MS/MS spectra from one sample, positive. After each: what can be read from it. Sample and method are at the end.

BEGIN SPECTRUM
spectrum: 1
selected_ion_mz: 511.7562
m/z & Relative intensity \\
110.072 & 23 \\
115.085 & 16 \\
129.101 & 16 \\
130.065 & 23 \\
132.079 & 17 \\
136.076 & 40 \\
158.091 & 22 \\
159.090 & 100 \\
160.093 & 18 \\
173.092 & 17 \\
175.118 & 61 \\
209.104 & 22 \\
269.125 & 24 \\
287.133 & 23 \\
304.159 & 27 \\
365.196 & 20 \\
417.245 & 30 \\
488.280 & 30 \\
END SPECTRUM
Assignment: Low-mass fragments fit 115.085 C5H11N2O+. tR 3.6 min.

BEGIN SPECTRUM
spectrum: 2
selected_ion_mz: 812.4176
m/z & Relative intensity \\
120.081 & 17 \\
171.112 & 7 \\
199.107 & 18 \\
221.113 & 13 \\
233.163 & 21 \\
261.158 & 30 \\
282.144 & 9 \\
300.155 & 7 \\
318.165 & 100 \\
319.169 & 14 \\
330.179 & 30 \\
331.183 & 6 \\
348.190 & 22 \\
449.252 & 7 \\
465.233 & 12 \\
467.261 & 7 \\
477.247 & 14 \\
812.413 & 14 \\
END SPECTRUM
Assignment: Tentative composition C40H58N7O11+. Confidence 0.69. tR 4.7 min.
Peaks: m/z 812.413 C40H58N7O11+ (precursor) | m/z 261.158 C15H21N2O2+ | m/z 199.107 C9H15N2O3+ | m/z 171.112 C8H15N2O2+ | m/z 120.081 C8H10N+
Possible structures for C40H57N7O11 [M+H]+ (probability): CC(C)CC(NC(=O)C(N)Cc1ccccc1)C(=O)NC(CO)C(=O)NC(Cc1ccccc1)C(=O)N1CCCC1C(=O)NC(C(=O)NC(C(=O)O)C(C)O)C(C)O (in silico), p=0.13 | not listed, p=0.87

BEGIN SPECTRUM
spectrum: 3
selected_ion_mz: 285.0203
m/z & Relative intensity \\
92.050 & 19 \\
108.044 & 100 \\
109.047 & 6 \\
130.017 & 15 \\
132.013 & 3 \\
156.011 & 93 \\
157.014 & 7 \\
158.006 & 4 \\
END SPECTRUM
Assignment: Likely Sulfachloropyridazine, Nc1ccc(S(=O)(=O)Nc2ccc(Cl)nn2)cc1 (C10H9ClN4O2S, [M+H]+). Likely class: Benzene and substituted derivatives. Confidence 0.78. tR 3.4 min.
Peaks: m/z 156.011 C6H6NO2S+ (*S(=O)(=O)c1ccc(N)cc1) | m/z 130.017 C4H5ClN3+ (*Nc1ccc(Cl)nn1) | m/z 108.044 C6H6NO+ | m/z 92.050 C6H6N+ (*c1ccc(N)cc1)
Possible structures for C10H9ClN4O2S [M+H]+ (probability): Sulfachloropyridazine, Nc1ccc(S(=O)(=O)Nc2ccc(Cl)nn2)cc1, p=0.78 | Sulfaclozine, Nc1ccc(S(=O)(=O)Nc2cncc(Cl)n2)cc1, p=0.04 | not listed, p=0.18

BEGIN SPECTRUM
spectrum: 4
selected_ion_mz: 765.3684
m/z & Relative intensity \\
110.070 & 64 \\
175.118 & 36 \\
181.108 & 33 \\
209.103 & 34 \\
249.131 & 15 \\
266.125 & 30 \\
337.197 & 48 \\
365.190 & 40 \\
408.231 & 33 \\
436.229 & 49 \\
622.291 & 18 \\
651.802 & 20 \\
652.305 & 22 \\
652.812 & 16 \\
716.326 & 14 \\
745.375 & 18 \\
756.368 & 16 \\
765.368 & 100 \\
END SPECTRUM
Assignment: Unassigned. tR 3.2 min.

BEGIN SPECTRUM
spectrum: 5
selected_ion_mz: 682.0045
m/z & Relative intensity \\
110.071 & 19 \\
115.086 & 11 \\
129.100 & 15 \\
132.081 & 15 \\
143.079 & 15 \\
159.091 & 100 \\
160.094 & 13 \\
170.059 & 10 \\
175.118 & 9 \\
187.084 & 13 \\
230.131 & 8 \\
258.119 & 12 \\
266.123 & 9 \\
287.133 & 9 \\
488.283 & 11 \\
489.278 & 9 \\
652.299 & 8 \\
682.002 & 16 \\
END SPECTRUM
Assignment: Low-mass fragments fit 132.081 C9H10N+, 115.086 C5H11N2O+. tR 3.7 min.

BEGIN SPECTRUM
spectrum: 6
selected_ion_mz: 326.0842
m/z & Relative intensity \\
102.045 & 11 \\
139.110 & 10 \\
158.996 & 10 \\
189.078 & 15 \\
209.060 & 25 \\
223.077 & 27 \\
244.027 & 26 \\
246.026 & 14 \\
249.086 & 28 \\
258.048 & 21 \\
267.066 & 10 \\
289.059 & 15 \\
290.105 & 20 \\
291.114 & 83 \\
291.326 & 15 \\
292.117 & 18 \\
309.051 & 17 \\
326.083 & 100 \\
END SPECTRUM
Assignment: [M+H]+ of C18H13ClFN3; best candidate, uncertain: Midazolam, Cc1ncc2n1-c1ccc(Cl)cc1C(c1ccccc1F)=NC2. tR 5.1 min.

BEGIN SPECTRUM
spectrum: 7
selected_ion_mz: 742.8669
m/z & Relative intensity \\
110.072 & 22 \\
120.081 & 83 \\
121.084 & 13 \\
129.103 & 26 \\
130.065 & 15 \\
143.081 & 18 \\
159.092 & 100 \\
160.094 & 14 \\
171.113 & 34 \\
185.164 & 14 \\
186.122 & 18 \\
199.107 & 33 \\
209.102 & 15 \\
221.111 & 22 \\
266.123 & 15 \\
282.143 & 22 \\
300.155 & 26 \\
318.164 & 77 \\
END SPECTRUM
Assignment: Low-mass fragments fit 130.065 C9H8N+, 120.081 C8H10N+. Possible markers: 130.065 (indole methylene), 120.081 (phenylalanine immonium). tR 5.8 min.

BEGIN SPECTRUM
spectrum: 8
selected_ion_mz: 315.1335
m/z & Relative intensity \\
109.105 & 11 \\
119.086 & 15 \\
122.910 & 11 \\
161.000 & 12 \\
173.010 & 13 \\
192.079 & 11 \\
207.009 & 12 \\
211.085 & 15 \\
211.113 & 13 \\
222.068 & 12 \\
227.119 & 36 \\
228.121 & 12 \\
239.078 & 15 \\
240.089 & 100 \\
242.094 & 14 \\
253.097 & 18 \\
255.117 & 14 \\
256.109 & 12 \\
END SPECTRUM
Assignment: [M+H]+ of C17H18N2O4; best candidate, uncertain: DMCM, CCc1c(C(=O)OC)ncc2[nH]c3cc(OC)c(OC)cc3c12. Confidence 0.58. tR 5.5 min.
Peaks: m/z 253.097 C15H13N2O2+ loss of C2H6O2 | m/z 227.119 C14H15N2O+ loss of C3H4O3 | m/z 211.113 C15H15O+ | m/z 211.085 C13H11N2O+ | m/z 192.079 C14H10N+ | m/z 119.086 C9H11+
Possible structures for C17H18N2O4 [M+H]+ (probability): DMCM, CCc1c(C(=O)OC)ncc2[nH]c3cc(OC)c(OC)cc3c12, p=0.58 | not listed, p=0.42

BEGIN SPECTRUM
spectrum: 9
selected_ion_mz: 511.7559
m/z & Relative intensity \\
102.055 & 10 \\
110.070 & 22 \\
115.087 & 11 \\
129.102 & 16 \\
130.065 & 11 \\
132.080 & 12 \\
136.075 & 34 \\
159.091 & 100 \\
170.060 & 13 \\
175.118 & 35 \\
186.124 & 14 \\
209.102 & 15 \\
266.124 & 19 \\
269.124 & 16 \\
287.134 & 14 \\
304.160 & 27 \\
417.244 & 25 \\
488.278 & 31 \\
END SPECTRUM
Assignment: Low-mass fragments fit 130.065 C9H8N+, 115.087 C5H11N2O+, 102.055 C4H8NO2+. tR 3.7 min.

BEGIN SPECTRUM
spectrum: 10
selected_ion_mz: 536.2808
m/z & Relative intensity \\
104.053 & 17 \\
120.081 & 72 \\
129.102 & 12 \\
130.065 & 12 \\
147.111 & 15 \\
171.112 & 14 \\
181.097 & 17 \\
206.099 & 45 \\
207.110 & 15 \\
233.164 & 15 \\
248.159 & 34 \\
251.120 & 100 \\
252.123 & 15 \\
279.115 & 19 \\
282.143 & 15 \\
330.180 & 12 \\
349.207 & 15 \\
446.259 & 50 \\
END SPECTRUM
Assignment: Low-mass fragments fit 147.111 C6H15N2O2+, 120.081 C8H10N+. Possible markers: 120.081 (phenylalanine immonium). tR 4.7 min.

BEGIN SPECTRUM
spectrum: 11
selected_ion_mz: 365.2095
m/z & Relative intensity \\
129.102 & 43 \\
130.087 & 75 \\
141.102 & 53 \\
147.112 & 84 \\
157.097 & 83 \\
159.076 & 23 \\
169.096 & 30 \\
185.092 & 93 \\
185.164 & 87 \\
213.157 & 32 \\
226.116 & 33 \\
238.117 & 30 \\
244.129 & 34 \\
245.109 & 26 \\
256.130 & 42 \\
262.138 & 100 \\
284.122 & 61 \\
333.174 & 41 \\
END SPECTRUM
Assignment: Low-mass fragments fit 147.112 C6H15N2O2+. tR 0.8 min.

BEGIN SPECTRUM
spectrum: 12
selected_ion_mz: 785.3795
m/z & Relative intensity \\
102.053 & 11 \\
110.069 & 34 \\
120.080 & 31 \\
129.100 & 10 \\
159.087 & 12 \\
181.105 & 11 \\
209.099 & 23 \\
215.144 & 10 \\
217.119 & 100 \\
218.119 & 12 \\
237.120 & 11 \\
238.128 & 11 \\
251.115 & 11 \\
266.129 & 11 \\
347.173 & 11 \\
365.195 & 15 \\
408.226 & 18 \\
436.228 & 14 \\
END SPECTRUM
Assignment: Low-mass fragments fit 102.053 C4H8NO2+. tR 5.9 min.

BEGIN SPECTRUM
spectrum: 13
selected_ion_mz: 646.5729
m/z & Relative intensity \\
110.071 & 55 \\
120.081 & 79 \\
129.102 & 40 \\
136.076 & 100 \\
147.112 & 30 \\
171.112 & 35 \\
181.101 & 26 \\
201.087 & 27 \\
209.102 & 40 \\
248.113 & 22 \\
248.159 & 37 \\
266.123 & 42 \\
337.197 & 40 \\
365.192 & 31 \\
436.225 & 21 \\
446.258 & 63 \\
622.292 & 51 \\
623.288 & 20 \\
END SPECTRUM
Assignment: Low-mass fragments fit 120.081 C8H10N+. Possible markers: 120.081 (phenylalanine immonium). tR 5.5 min.

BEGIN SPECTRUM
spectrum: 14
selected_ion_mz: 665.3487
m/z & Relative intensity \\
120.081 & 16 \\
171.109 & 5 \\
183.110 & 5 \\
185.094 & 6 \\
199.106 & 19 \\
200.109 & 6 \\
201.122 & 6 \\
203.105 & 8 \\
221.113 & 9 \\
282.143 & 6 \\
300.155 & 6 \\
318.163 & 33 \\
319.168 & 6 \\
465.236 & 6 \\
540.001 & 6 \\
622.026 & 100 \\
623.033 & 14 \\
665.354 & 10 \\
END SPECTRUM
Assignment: Composition C31H49N6O10+; not identified further. This scan alone may not settle the call. Much of the strong signal is not assigned to this ion. tR 4.0 min.

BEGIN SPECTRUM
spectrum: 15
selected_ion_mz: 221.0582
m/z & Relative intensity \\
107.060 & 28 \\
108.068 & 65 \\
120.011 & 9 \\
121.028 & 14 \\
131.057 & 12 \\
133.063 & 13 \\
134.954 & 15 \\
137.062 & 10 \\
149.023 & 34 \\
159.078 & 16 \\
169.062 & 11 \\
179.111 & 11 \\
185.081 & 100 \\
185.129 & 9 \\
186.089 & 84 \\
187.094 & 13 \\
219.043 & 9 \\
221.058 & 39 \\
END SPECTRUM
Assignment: C10H10ClN4+; most likely C10H9ClN4 as [M+H]+. No structure assigned. Confidence 0.76. tR 0.6 min.
Peaks: m/z 221.058 C10H10ClN4+ (precursor) | m/z 185.081 C10H9N4+ loss of HCl | m/z 107.060 C6H7N2+
Possible structures for C10H9ClN4 [M+H]+ (probability): 4-N-(6-chloropyridazin-3-yl)benzene-1,4-diamine, Nc1ccc(Nc2ccc(Cl)nn2)cc1, p=0.22 | not listed, p=0.78

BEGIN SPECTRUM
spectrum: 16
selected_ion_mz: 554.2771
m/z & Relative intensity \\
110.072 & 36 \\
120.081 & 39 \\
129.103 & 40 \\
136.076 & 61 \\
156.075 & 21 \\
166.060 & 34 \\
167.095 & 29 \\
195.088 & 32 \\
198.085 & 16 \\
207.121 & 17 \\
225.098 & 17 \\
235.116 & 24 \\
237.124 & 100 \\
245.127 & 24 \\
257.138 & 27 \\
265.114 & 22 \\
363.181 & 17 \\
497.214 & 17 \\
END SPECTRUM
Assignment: Low-mass fragments fit 120.081 C8H10N+. Possible markers: 120.081 (phenylalanine immonium). tR 3.8 min.

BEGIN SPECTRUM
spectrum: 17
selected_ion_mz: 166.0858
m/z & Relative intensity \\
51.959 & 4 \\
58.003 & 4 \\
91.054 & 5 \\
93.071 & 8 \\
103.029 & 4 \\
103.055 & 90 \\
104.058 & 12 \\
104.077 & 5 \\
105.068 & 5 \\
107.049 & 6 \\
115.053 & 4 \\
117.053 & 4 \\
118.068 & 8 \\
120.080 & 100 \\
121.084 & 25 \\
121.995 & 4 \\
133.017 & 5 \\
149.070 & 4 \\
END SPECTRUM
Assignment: C9H12NO2+; most likely C9H11NO2 as [M+H]+. No structure assigned. This scan alone may not settle the call. Confidence 0.74. tR 0.6 min.
Peaks: m/z 120.080 C8H10N+ loss of CH2O2 | m/z 107.049 C7H7O+ loss of C2H5NO | m/z 103.055 C8H7+ loss of CH5NO2 | m/z 91.054 C7H7+ loss of C2H5NO2

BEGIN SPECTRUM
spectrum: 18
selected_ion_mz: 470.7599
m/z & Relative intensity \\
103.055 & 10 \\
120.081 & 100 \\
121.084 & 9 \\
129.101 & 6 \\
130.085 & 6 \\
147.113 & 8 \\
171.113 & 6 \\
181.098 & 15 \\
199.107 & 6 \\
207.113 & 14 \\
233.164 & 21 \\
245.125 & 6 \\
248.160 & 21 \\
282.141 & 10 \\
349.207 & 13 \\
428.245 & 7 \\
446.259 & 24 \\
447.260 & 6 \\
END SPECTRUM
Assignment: Low-mass fragments fit 120.081 C8H10N+, 103.055 C8H7+. Possible markers: 120.081 (phenylalanine immonium). tR 4.2 min.

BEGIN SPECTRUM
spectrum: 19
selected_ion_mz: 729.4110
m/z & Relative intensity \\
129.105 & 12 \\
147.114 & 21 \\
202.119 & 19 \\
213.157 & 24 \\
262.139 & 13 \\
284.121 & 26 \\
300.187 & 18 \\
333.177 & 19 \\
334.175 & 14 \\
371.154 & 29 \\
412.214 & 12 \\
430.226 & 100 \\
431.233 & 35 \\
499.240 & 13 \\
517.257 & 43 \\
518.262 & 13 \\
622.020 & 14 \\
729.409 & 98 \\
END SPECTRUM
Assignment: C32H57N8O11+; most likely C32H56N8O11 as [M+H]+. No structure assigned. This scan alone may not settle the call. Confidence 0.73. tR 0.9 min.
Peaks: m/z 729.409 C32H57N8O11+ (precursor) | m/z 300.187 C9H26N5O6+ | m/z 202.119 C8H16N3O3+ | m/z 147.114 C6H15N2O2+
Possible structures for C32H56N8O11 [M+H]+ (probability): CC(C)CC(NC(=O)C(N)C(C)C)C(=O)NC(CO)C(=O)N1CCCC1C(=O)NC(C)C(=O)NC(CC(=O)O)C(=O)NC(CCCCN)C(=O)O, p=0.30 | not listed, p=0.70

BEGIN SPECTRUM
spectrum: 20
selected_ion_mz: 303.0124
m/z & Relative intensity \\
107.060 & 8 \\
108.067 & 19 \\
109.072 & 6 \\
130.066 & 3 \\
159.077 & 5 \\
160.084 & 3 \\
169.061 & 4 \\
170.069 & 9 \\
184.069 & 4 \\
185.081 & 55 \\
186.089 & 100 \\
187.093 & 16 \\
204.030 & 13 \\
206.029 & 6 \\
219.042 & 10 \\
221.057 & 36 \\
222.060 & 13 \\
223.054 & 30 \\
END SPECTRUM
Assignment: Formula candidates: C10H12ClN4OS2+ (63% of fragment height). Neutral losses: SO3 to 223.054. tR 0.6 min.

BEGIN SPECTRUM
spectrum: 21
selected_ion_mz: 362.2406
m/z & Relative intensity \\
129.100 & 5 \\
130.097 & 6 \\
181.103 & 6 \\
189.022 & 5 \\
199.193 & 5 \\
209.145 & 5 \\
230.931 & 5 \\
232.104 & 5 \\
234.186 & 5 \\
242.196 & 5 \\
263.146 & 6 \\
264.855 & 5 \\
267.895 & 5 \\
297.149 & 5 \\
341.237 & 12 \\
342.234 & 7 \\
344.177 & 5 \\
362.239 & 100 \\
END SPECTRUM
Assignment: Tentative composition C18H33N3NaO3+. Another ion of the same compound would help confirm this. tR 3.1 min.

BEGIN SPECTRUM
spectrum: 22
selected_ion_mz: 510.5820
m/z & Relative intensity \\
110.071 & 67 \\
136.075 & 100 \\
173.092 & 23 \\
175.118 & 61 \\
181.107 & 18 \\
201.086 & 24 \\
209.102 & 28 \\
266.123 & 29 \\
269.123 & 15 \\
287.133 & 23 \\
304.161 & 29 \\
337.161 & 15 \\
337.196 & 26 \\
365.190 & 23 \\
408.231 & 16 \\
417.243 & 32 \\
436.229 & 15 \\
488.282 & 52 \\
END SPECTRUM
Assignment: Unknown. tR 3.2 min.

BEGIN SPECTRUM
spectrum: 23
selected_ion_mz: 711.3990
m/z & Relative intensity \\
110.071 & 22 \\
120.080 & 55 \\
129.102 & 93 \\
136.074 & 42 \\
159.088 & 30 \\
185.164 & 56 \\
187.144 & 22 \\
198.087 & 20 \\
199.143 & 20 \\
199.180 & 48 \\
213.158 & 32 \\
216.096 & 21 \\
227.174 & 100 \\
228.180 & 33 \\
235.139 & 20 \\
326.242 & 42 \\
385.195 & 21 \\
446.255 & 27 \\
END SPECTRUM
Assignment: No confident match or formula. tR 5.5 min.

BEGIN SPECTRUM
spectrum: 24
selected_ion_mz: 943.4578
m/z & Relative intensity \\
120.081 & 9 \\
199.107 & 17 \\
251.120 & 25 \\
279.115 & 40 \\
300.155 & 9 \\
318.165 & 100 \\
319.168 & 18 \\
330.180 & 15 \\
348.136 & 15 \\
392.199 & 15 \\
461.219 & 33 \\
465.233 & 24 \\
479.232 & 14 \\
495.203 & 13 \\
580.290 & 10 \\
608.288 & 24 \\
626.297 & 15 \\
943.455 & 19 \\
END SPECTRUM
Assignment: Tentative composition C45H67N8O12S+. Confidence 0.62. tR 5.2 min.
Peaks: m/z 943.455 C45H67N8O12S+ (precursor) | m/z 120.081 C8H10N+

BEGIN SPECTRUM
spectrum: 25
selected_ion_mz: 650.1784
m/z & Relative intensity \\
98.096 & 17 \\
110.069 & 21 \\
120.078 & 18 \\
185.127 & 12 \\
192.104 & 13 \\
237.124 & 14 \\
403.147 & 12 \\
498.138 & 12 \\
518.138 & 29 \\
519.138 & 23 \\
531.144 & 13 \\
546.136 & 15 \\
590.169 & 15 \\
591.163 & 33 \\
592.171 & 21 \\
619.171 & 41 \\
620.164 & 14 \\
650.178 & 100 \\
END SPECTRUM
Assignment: Neutral losses: C5H8O4 to 518.138. Low-mass fragments fit 98.096 C6H12N+. tR 5.3 min.

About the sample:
Source: Homo sapiens
Acquired on: maXis
Study design: Human gastrointestinal mucosal biopsies and stool were profiled by untargeted LC-MS metabolomics. Aqueous and organic extraction fractions were measured separately.
Preparation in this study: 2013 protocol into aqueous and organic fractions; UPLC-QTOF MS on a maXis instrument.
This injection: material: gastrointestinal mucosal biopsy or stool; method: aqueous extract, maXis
Title: Human dataset
